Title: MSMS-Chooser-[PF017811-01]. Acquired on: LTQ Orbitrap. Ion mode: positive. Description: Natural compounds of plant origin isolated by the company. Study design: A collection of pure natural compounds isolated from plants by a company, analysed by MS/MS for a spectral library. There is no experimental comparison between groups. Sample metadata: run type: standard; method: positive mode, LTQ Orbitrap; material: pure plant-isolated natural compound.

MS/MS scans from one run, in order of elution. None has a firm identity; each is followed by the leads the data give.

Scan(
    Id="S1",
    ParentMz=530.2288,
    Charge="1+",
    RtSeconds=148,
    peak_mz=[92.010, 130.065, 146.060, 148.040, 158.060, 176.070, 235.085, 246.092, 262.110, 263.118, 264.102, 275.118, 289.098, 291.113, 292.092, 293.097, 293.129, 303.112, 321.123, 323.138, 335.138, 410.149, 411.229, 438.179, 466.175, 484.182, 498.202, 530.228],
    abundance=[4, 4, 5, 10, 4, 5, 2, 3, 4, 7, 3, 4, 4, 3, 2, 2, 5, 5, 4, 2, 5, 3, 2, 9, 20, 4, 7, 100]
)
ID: Neutral losses: CH4O to 498.202. Main product ions: 466.175 C28H24N3O4+, 438.179 C27H24N3O3+, 263.118 C17H15N2O+, 148.040 C8H6NO2+. C30H32N3O6+; most likely C30H31N3O6 as [M+H]+. No structure assigned.

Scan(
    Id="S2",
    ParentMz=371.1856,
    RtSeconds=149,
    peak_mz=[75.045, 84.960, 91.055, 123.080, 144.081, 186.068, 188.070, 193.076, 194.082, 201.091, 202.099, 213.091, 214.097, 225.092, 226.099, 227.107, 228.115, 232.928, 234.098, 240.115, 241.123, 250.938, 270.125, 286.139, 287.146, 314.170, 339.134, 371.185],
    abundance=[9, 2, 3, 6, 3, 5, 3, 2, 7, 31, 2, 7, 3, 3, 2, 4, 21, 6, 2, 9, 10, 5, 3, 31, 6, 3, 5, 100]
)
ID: Peaks explained: 241.123 C16H17O2+, 227.107 C15H15O2+, 213.091 C14H13O2+, 201.091 C13H13O2+, 123.080 C8H11O+, 75.045 C3H7O2+. Best ion formula, uncertain: C22H27O5+.

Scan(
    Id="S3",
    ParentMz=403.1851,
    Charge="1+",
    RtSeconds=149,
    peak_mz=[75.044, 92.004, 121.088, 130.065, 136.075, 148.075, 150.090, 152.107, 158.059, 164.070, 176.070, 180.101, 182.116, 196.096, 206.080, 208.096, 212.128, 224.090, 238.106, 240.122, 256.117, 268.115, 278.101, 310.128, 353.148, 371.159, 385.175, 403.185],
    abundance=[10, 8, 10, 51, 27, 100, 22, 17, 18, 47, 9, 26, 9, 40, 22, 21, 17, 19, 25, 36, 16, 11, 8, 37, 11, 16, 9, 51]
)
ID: Neutral losses: CH4O to 371.159. By mass alone: 130.065 C9H8N+, 75.044 C3H7O2+. Possible markers: 130.065 (indole methylene). Formula: undetermined. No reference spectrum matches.

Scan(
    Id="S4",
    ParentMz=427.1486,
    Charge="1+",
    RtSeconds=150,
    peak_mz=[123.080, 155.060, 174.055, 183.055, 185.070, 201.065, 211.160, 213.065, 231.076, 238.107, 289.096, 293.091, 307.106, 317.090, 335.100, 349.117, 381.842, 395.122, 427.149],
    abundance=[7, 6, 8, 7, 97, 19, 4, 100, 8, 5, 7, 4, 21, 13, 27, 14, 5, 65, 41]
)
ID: Neutral losses: CH4O to 395.122. Best ion formula, uncertain: C22H23N2O7+. A better scan would help confirm this.

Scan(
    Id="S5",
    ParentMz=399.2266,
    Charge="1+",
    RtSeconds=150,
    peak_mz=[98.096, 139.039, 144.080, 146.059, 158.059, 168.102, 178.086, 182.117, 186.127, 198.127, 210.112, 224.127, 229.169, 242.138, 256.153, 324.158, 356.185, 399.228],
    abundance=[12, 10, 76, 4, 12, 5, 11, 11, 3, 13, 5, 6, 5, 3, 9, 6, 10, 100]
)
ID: Assigned ions: 198.127 C14H16N+, 182.117 C10H16NO2+, 178.086 C10H12NO2+, 158.059 C10H8NO+, 144.080 C10H10N+, 98.096 C6H12N+. Tentatively CCC1CN(C)CCc2c([nH]c3ccccc23)C(=O)CC1C(=COC)C(=O)OC or a related isomer (C23H30N2O4, [M+H]+).
Chance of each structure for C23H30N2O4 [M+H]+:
  16% CCC1CN(C)CCc2c([nH]c3ccccc23)C(=O)CC1C(=COC)C(=O)OC
  84% none of these

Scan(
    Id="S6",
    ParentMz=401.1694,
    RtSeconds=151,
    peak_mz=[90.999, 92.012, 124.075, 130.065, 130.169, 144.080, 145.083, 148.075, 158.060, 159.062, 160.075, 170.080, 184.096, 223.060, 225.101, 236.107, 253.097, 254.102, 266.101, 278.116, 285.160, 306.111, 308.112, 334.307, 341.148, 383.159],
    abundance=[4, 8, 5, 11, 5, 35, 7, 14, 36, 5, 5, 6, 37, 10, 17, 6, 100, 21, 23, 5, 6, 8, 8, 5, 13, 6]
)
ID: Neutral losses: C2H4O2 to 341.148. C21H25N2O6+; most likely C21H24N2O6 as [M+H]+. No structure assigned. A better scan would help confirm this.
Chance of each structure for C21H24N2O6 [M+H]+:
  13% CCC(=O)Nc1ccc(C(=O)COC(=O)CN2C(=O)C3CCCCC3C2=O)cc1
  4% COC(=O)C1=COC(C)C2CN(CCC3(O)C(=O)Nc4ccccc43)C(=O)CC12
  83% none of these

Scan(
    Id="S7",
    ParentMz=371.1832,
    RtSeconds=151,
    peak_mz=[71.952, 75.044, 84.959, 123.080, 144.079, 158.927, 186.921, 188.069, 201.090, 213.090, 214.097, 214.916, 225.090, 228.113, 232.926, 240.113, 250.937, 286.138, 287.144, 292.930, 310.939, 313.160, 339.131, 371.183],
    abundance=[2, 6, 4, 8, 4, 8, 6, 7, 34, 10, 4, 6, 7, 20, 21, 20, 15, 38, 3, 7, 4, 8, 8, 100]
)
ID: Assigned ions: 213.090 C14H13O2+, 201.090 C13H13O2+, 123.080 C8H11O+. Best ion formula, uncertain: C22H27O5+.

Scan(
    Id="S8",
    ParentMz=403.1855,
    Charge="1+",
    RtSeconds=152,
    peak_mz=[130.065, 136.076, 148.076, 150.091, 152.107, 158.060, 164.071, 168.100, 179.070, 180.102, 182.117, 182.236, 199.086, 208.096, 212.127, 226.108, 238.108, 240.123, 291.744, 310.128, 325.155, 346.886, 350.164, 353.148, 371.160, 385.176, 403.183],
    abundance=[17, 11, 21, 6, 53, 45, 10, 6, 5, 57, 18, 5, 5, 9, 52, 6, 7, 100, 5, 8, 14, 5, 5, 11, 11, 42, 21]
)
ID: Neutral losses: H2O to 385.176, CH4O to 371.160. Best ion formula, uncertain: C21H27N2O6+.

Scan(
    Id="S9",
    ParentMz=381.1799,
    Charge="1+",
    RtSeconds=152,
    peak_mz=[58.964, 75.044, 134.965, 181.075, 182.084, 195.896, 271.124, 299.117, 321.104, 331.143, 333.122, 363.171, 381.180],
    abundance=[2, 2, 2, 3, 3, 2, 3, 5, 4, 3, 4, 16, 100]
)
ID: Tentative formulas, best first: C22H25N2O4+ (score 0.72, explains 72%). If right, neutral C22H24N2O4, [M+H]+. If C22H25N2O4+: fragment formulas: 363.171 C22H23N2O3+, 333.122 C20H17N2O3+, 299.117 C20H15N2O+, 181.075 C12H9N2+. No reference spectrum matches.

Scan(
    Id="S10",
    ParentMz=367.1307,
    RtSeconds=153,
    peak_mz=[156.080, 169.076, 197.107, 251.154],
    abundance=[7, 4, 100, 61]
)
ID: Best ion formula, uncertain: C20H19N2O5+. Possibly formed in the source.

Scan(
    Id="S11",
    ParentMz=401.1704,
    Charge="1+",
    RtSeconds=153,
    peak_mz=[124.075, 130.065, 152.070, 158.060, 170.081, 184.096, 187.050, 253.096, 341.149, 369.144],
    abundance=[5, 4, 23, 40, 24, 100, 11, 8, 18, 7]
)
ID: Neutral losses: C2H4O2 to 341.149. Assigned ions: 184.096 C9H14NO3+, 170.081 C8H12NO3+, 158.060 C10H8NO+, 152.070 C8H10NO2+. C21H25N2O6+; most likely C21H24N2O6 as [M+H]+. No structure assigned.
Chance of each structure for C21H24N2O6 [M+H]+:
  20% CCC(=O)Nc1ccc(C(=O)COC(=O)CN2C(=O)C3CCCCC3C2=O)cc1
  6% COC(=O)C1=COC(C)C2CN(CCC3(O)C(=O)Nc4ccccc43)C(=O)CC12
  74% none of these

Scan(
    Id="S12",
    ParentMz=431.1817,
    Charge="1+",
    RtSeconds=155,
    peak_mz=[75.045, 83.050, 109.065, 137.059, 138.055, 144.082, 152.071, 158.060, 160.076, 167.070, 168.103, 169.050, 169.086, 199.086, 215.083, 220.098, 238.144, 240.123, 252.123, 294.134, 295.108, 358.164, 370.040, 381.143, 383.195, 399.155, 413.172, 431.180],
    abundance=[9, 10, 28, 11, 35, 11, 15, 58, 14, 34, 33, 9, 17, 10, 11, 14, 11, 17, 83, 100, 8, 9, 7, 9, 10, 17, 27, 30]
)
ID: Neutral losses: H2O to 413.172, CH4O to 399.155. Fragments: 294.134 C15H20NO5+, 252.123 C13H18NO4+, 158.060 C10H8NO+, 138.055 C7H8NO2+. Best ion formula, uncertain: C22H27N2O7+.

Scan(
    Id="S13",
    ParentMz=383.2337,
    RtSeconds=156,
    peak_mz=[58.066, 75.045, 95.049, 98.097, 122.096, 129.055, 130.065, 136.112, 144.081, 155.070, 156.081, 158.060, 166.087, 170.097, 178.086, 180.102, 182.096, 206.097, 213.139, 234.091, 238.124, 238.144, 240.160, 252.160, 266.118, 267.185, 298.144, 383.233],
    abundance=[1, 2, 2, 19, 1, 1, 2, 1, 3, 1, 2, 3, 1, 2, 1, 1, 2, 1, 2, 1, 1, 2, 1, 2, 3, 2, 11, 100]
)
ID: C23H31N2O3+; most likely C23H30N2O3 as [M+H]+. No structure assigned.

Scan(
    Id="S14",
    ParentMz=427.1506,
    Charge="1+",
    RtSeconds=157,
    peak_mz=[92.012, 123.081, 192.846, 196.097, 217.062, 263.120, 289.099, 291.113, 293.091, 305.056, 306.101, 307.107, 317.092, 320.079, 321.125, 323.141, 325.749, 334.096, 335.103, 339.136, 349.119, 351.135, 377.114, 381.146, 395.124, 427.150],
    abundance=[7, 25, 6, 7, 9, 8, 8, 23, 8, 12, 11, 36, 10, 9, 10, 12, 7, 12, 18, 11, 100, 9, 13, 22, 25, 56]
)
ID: Neutral losses: CH4O to 395.124, CH2O2 to 381.146. Fragments: 349.119 C20H17N2O4+, 307.107 C18H15N2O3+. Best ion formula, uncertain: C22H23N2O7+.

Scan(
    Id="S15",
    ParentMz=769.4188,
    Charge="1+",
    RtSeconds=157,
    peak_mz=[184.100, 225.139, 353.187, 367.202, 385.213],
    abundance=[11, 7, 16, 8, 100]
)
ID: Peaks explained: 385.213 C22H29N2O4+, 367.202 C22H27N2O3+, 353.187 C21H25N2O3+. Best ion formula, uncertain: C44H57N4O8+.
